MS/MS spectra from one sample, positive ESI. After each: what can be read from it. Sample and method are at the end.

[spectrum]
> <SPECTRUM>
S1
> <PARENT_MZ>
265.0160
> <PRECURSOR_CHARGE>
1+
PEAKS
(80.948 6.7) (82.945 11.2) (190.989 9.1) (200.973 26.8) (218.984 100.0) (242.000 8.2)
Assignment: Likely metal adduct ion. Estimated probability 0.66. Retention 59 s.

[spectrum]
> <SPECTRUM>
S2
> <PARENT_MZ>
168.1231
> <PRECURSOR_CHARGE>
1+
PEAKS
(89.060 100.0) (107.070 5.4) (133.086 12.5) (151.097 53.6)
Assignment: [M+NH4]+ of C6H14O4, probably Triethylene glycol, OCCOCCOCCO. Estimated probability 0.80. Retention 65 s.
Assigned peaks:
  m/z 151.097 C6H15O4+ (NH3 lost)
  m/z 133.086 C6H13O3+ (H2O + NH3 lost)
  m/z 107.070 C4H11O3+ (*OCCOCCO)
  m/z 89.060 C4H9O2+ (*CCOCCO)
Structure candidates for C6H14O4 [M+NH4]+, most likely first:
  Triethylene glycol, OCCOCCOCCO: 0.80
  other: 0.20

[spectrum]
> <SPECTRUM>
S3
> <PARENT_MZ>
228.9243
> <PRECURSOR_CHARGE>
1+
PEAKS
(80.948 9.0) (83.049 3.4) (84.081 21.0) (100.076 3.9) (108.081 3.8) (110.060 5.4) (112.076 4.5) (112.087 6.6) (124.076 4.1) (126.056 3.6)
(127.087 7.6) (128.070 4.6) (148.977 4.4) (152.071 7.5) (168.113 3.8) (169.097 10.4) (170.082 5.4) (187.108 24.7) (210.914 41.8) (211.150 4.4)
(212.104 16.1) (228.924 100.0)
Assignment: Likely inorganic or metal-containing ion. This scan alone may not settle the call. Estimated probability 0.78. Retention 61 s.

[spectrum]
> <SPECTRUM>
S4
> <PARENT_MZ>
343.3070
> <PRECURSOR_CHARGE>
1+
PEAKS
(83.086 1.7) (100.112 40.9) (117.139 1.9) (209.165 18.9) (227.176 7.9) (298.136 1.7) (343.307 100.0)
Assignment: [M+H]+ of C18H38N4O2; best candidate, uncertain: N,N'-bis(6-aminohexyl)hexanediamide, NCCCCCCNC(=O)CCCCC(=O)NCCCCCCN. Estimated probability 0.57. Retention 104 s.
Assigned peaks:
  m/z 343.307 C18H39N4O2+ precursor
  m/z 227.176 C12H23N2O2+
  m/z 117.139 C6H17N2+
  m/z 100.112 C6H14N+
  m/z 83.086 C6H11+
Structure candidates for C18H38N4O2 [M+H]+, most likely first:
  N,N'-bis(6-aminohexyl)hexanediamide, NCCCCCCNC(=O)CCCCC(=O)NCCCCCCN: 0.57
  other: 0.43

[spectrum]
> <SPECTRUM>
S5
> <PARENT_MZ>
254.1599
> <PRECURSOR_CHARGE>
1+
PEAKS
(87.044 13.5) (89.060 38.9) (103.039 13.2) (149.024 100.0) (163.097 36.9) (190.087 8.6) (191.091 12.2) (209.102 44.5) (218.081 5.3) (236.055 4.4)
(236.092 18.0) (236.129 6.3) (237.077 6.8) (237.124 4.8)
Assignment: Tentative composition C10H24NO6+. Estimated probability 0.59. Retention 112 s.
Assigned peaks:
  m/z 209.102 C8H17O6+ (C2H7N lost)
  m/z 191.091 C8H15O5+ (C2H9NO lost)
  m/z 163.097 C7H15O4+ (C3H9NO2 lost)
  m/z 103.039 C4H7O3+
  m/z 89.060 C4H9O2+
  m/z 87.044 C4H7O2+

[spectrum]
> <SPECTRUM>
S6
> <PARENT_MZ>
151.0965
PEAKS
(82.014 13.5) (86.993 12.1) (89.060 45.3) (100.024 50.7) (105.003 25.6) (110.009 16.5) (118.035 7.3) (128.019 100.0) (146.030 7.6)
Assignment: Ion formula C6H15O4+; adduct and structure open. Much of the strong signal is not assigned to this ion. Retention 64 s.

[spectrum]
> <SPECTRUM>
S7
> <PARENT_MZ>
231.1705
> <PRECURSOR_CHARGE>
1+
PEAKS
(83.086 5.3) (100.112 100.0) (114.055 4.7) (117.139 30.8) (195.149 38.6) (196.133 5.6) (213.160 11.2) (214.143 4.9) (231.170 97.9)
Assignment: [M+H]+ of C11H22N2O3, probably 5-(6-aminohexylamino)-5-oxopentanoic acid, NCCCCCCNC(=O)CCCC(=O)O. Estimated probability 0.72. Retention 75 s.
Assigned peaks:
  m/z 231.170 C11H23N2O3+ precursor
  m/z 214.143 C11H20NO3+ (NH3 lost)
  m/z 213.160 C11H21N2O2+ (H2O lost)
  m/z 196.133 C11H18NO2+ (H2O + NH3 lost)
  m/z 195.149 C11H19N2O+ (2 H2O lost)
  m/z 117.139 C6H17N2+ (*NCCCCCCN)
  m/z 114.055 C5H8NO2+
  m/z 100.112 C6H14N+ (*CCCCCCN)
  m/z 83.086 C6H11+
Structure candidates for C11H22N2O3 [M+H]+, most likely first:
  5-(6-aminohexylamino)-5-oxopentanoic acid, NCCCCCCNC(=O)CCCC(=O)O: 0.72
  other: 0.28

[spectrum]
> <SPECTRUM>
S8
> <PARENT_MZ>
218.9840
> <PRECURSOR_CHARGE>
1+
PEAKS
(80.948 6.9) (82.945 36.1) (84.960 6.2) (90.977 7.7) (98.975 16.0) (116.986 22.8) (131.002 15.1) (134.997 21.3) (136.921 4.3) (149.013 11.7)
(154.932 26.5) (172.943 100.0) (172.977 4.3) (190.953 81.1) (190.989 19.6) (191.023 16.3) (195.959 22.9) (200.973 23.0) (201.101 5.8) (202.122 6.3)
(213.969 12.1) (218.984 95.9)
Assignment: Likely inorganic or metal-containing ion. Estimated probability 0.80. Retention 59 s.

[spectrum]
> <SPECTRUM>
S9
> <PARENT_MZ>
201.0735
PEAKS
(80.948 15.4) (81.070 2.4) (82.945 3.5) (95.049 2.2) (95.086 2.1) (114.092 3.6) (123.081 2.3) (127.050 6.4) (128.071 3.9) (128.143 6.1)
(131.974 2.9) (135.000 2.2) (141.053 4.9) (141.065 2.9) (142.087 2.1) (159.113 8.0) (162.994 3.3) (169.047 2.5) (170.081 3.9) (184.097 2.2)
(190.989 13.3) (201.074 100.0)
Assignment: Tentative composition C7H14NaO5+. This scan alone may not settle the call. Retention 61 s.

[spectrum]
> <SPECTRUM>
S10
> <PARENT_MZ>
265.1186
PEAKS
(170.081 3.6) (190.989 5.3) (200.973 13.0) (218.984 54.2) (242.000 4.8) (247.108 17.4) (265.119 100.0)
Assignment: Ion formula C13H17N2O4+; adduct and structure open. This scan alone may not settle the call. Retention 75 s.

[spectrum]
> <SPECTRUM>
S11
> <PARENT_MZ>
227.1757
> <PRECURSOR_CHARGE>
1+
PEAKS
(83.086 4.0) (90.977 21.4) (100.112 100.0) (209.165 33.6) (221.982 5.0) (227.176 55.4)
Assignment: [M+H]+ of C12H22N2O2; best candidate, uncertain: 1,8-diazacyclotetradecane-2,7-dione, O=C1CCCCC(=O)NCCCCCCN1. Estimated probability 0.64. Retention 62 s.
Assigned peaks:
  m/z 227.176 C12H23N2O2+ precursor
  m/z 209.165 C12H21N2O+ (H2O lost)
  m/z 100.112 C6H14N+
  m/z 83.086 C6H11+
Structure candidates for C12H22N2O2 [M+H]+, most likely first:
  1,8-diazacyclotetradecane-2,7-dione, O=C1CCCCC(=O)NCCCCCCN1: 0.64
  other: 0.36

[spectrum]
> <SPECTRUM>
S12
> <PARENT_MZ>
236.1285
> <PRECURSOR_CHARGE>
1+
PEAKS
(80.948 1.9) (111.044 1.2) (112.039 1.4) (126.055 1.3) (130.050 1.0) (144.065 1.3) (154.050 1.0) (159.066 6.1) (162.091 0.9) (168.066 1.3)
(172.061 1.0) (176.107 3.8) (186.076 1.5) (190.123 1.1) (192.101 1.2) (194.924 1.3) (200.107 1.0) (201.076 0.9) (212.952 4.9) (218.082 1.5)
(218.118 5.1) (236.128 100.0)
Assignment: Tentative composition C13H18NO3+. Estimated probability 0.78. Retention 62 s.
Assigned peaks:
  m/z 236.128 C13H18NO3+ precursor
  m/z 218.118 C13H16NO2+ (H2O lost)
  m/z 200.107 C13H14NO+ (2 H2O lost)
  m/z 192.101 C11H14NO2+ (C2H4O lost)
  m/z 190.123 C12H16NO+ (CH2O2 lost)
  m/z 176.107 C11H14NO+ (C2H4O2 lost)
  m/z 168.066 C8H10NO3+ (C5H8 lost)
  m/z 162.091 C10H12NO+ (C3H6O2 lost)
  m/z 154.050 C7H8NO3+ (C6H10 lost)
  m/z 144.065 C6H10NO3+ (C7H8 lost)
  m/z 130.050 C5H8NO3+
  m/z 126.055 C6H8NO2+
  m/z 112.039 C5H6NO2+
  m/z 111.044 C6H7O2+

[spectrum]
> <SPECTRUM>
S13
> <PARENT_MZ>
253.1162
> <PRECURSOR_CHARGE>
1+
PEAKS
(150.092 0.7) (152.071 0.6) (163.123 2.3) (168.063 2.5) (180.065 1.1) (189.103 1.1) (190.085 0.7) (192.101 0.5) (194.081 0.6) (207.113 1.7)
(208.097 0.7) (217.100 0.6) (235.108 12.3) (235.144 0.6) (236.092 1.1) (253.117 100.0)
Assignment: C10H18N2NaO4+; most likely C10H18N2O4 as [M+Na]+. No structure assigned. Retention 91 s.

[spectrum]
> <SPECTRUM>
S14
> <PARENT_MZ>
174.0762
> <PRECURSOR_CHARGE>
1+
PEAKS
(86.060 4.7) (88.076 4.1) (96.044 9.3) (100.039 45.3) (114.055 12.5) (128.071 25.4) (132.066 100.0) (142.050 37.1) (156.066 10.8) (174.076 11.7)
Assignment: C7H12NO4+; most likely C7H11NO4 as [M+H]+. No structure assigned. Estimated probability 0.90. Retention 94 s.
Assigned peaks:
  m/z 174.076 C7H12NO4+ precursor
  m/z 156.066 C7H10NO3+ (H2O lost)
  m/z 142.050 C6H8NO3+ (CH4O lost)
  m/z 132.066 C5H10NO3+ (C2H2O lost)
  m/z 128.071 C6H10NO2+ (CH2O2 lost)
  m/z 114.055 C5H8NO2+ (C2H4O2 lost)
  m/z 100.039 C4H6NO2+ (C3H6O2 lost)
  m/z 96.044 C5H6NO+ (C2H6O3 lost)
  m/z 88.076 C4H10NO+ (C3H2O3 lost)
  m/z 86.060 C4H8NO+ (C3H4O3 lost)

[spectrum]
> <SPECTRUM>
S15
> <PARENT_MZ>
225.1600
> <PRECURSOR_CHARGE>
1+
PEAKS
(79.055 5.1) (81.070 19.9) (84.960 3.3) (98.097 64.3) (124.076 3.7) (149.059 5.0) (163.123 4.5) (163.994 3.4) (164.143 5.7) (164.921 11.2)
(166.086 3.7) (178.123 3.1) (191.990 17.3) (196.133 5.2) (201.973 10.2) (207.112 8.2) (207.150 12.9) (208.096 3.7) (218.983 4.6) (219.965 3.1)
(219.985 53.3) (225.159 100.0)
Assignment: Tentative composition C12H21N2O2+. Retention 71 s.

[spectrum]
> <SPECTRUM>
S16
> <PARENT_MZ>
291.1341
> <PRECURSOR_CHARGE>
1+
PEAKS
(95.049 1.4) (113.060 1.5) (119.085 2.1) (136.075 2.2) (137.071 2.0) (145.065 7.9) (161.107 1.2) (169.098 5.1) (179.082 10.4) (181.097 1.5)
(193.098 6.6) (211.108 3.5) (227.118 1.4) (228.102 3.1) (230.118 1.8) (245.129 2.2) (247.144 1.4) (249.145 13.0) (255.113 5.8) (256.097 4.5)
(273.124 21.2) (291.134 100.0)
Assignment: C15H19N2O4+; most likely C15H18N2O4 as [M+H]+. No structure assigned. Estimated probability 0.72. Retention 114 s.
Assigned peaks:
  m/z 291.134 C15H19N2O4+ precursor
  m/z 273.124 C15H17N2O3+ (H2O lost)
  m/z 256.097 C15H14NO3+ (H2O + NH3 lost)
  m/z 255.113 C15H15N2O2+ (2 H2O lost)
  m/z 247.144 C14H19N2O2+ (CO2 lost)
  m/z 245.129 C14H17N2O2+ (CH2O2 lost)
  m/z 230.118 C14H16NO2+ (CH3NO2 lost)
  m/z 228.102 C14H14NO2+ (CH5NO2 lost)
  m/z 227.118 C14H15N2O+ (CH2O2 + H2O lost)
  m/z 211.108 C10H15N2O3+ (C5H4O lost)
  m/z 193.098 C10H13N2O2+ (C5H6O2 lost)
  m/z 181.097 C9H13N2O2+
  m/z 179.082 C9H11N2O2+
  m/z 169.098 C8H13N2O2+
  m/z 161.107 C10H13N2+
  m/z 145.065 C10H9O+
  m/z 137.071 C7H9N2O+
  m/z 136.075 C8H10NO+
  m/z 119.085 C9H11+
  m/z 113.060 C6H9O2+
  m/z 95.049 C6H7O+

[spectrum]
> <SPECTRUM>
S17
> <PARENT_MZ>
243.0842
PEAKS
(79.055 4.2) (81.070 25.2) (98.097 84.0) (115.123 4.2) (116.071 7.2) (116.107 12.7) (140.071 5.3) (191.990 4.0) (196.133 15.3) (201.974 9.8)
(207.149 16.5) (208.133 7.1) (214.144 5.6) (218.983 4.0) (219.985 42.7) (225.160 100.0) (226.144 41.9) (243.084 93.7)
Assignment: Tentative composition C9H16NaO6+. This ion alone may not settle the call. Much of the strong signal is not assigned to this ion. Retention 70 s.

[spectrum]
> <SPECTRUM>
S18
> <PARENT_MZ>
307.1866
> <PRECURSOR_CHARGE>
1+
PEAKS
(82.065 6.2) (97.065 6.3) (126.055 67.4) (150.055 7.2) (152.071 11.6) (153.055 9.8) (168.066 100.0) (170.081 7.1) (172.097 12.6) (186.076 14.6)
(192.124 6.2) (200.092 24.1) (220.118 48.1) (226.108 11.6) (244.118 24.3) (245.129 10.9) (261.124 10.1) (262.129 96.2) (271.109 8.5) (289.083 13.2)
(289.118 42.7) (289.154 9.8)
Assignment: Precursor loses C2H7N to 262.129. Fragments with one fitting formula: 172.097 C8H14NO3+, 97.065 C6H9O+, 82.065 C5H8N+. Retention 128 s.

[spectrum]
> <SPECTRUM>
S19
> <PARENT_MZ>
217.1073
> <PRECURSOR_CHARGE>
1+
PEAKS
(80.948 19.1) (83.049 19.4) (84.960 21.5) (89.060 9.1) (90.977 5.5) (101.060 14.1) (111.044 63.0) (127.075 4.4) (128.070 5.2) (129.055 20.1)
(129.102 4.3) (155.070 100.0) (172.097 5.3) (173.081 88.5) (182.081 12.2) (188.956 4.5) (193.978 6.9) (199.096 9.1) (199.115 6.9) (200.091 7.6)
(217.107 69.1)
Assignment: [M+H]+ of C10H16O5; a weak lead is Lactone G (AA-DEG), O=C1CCCCC(=O)OCCOCCO1 or something close to it. Estimated probability 0.60. Retention 68 s.
Assigned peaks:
  m/z 217.107 C10H17O5+ precursor
  m/z 199.096 C10H15O4+ (H2O lost)
  m/z 173.081 C8H13O4+ (C2H4O lost)
  m/z 155.070 C8H11O3+ (C2H6O2 lost)
  m/z 129.055 C6H9O3+ (C4H8O2 lost)
  m/z 127.075 C7H11O2+ (C3H6O3 lost)
  m/z 111.044 C6H7O2+
  m/z 101.060 C5H9O2+
  m/z 89.060 C4H9O2+
  m/z 83.049 C5H7O+
Structure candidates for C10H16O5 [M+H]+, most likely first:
  Lactone G (AA-DEG), O=C1CCCCC(=O)OCCOCCO1: 0.41
  other: 0.59

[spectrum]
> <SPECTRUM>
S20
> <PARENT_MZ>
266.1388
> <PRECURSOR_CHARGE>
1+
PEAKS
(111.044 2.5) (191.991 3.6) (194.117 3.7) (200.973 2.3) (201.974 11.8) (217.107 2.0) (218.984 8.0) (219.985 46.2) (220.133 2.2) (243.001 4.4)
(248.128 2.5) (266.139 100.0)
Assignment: Tentative composition C14H20NO4+. Retention 65 s.

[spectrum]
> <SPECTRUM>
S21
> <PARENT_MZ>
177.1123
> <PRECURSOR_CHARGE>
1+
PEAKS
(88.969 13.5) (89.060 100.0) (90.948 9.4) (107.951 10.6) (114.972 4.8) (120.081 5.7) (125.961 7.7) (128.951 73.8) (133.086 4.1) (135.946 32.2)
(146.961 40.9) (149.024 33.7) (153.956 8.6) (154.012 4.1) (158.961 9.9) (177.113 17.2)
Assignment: Ion formula C8H17O4+; adduct and structure open. Much of the strong signal is not assigned to this ion. Retention 107 s.

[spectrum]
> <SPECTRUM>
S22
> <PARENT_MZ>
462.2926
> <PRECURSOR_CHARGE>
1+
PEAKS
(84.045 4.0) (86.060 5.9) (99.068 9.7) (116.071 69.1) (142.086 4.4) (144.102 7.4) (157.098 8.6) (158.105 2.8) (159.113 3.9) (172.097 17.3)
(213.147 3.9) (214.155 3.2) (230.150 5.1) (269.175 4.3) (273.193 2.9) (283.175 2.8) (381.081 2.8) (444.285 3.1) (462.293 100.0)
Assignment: Candidate ion formulas, none certain: C20H40N5O7+ (86% of fragment height). The first would be C20H39N5O7 as [M+H]+. Under C20H40N5O7+: main product ions: 283.175 C12H27O7+, 273.193 C12H25N4O3+, 269.175 C15H25O4+, 230.150 C10H20N3O3+, 214.155 C10H20N3O2+, 172.097 C8H14NO3+, 159.113 C7H15N2O2+, 157.098 C7H13N2O2+, 144.102 C7H14NO2+, 142.086 C7H12NO2+, 116.071 C5H10NO2+, 86.060 C4H8NO+, 84.045 C4H6NO+. Retention 93 s.

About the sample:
Source given for the study: environmental samples
Acquired on: Q Exactive
Study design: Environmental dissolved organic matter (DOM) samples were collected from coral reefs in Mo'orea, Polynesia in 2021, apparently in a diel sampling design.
Material: reef water dissolved organic matter
Setting: coral reef
Project: Moorea2021 Diel PearlJam Recharge
Keywords: Coral reefs, DOM
